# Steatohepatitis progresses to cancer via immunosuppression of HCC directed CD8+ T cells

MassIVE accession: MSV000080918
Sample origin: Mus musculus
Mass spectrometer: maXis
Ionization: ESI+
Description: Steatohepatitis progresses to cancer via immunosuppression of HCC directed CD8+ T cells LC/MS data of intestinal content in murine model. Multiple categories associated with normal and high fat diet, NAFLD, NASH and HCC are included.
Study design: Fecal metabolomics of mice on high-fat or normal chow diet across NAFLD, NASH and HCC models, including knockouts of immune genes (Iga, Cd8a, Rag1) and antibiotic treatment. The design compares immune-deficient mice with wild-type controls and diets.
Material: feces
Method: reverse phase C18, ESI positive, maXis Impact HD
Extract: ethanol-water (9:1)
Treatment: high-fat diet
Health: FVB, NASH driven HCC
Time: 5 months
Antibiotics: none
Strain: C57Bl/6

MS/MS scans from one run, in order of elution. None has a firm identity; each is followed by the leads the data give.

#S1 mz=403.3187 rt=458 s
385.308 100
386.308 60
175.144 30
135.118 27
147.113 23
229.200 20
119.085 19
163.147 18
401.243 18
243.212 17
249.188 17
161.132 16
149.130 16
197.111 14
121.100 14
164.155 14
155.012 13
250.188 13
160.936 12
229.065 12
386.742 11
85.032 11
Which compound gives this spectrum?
Ion formula probably C26H43O3+.

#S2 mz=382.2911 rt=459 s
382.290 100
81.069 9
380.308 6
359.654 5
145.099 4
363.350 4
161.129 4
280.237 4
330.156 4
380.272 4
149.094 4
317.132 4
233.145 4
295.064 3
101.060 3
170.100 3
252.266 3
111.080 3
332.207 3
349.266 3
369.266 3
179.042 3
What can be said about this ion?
The ion is C20H41NNaO4+. Another ion of the same compound would help confirm this.

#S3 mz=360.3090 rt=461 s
342.298 100 "C20H40NO3+ (H2O lost)"
360.308 84 "precursor"
282.279 71 "C18H36NO+ (C2H6O3 lost)"
264.267 47 "C18H34N+ (C2H8O4 lost)"
324.286 34 "C20H38NO2+ (2 H2O lost)"
343.301 21
102.055 15 "C4H8NO2+"
132.066 12 "C5H10NO3+"
266.256 12
265.262 11
270.278 5 "C17H36NO+ (C3H6O3 lost)"
98.059 4 "C5H8NO+"
300.287 4 "C18H38NO2+ (C2H4O2 lost)"
283.284 4
303.233 4
340.777 4
342.254 4
315.305 4
137.056 4
173.093 4
100.074 3
358.332 3
What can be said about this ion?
Tentatively the lipid Cer 20:0;O3 (C20H41NO4, [M+H]+). Estimated probability 0.63.

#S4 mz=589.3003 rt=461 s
299.136 100 "C17H19N2O3+"
180.100 37 "C10H14NO2+"
303.167 27
301.155 26
589.297 21 "precursor"
300.140 18
464.220 12
304.171 5
587.412 4
284.108 4 "C20H14NO+"
465.214 4
254.115 4
255.153 4
466.217 4
148.001 3
586.283 3
212.089 3
238.109 3
273.153 3
114.068 3
121.104 3
227.117 3
Annotation?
Tentatively C=CC1=C(C)C(Cc2[nH]c(Cc3[nH]c(C=C4NC(=O)C(C)=C4CC)c(C)c3CCC(=O)O)c(CCC(=O)O)c2C)NC1=O or a related isomer (C33H40N4O6, [M+H]+). Likely class: Tetrapyrroles and derivatives. Estimated probability 0.50.

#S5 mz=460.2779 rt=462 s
460.279 100 "precursor"
417.233 44 "C19H39NaO6P+ (C2H5N lost)"
176.992 21
418.234 10
399.223 5 "C19H37NaO5P+ (C2H7NO lost)"
457.770 5
457.265 4
457.333 4
149.099 4
433.199 4
259.211 4
223.162 3
164.007 3 "C2H8NNaO4P+"
458.223 3
451.208 3
145.995 3
163.153 3
127.040 3 "C6H7O3+"
192.104 3
457.386 3
263.153 3
122.028 3
Best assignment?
Tentatively the lipid LPE O-16:1 (C21H44NO6P, [M+Na]+). Estimated probability 0.58.

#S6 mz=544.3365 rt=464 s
544.334 100 "precursor"
485.265 43 "C23H43NaO7P+ (C3H9N lost)"
104.107 27 "C5H14NO+"
541.833 10
486.266 8
146.985 6 "C4H4O4P+"
184.071 5
498.500 5
541.363 4
541.322 4
124.999 4
86.095 3 "C5H12N+"
470.282 3
524.302 3
163.021 3
93.069 3
139.113 3
409.760 3
480.293 3
483.198 3
542.371 3
450.065 3
What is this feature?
Tentatively the lipid LPC 18:1 (C26H52NO7P, [M+Na]+). Estimated probability 0.65.

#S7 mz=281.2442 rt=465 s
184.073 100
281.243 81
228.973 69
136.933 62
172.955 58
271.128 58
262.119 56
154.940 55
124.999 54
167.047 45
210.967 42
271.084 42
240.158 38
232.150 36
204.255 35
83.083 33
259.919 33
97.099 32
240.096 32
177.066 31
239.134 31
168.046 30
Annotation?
Fragments with one fitting formula: 97.099 C7H13+, 83.083 C6H11+. Formula: undetermined. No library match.

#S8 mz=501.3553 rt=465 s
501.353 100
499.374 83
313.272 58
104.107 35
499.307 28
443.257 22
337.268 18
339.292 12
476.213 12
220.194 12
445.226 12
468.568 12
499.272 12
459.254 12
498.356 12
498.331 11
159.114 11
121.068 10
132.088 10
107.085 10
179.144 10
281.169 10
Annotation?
Ion formula probably C29H50NaO5+. Another ion of the same compound would help confirm this.
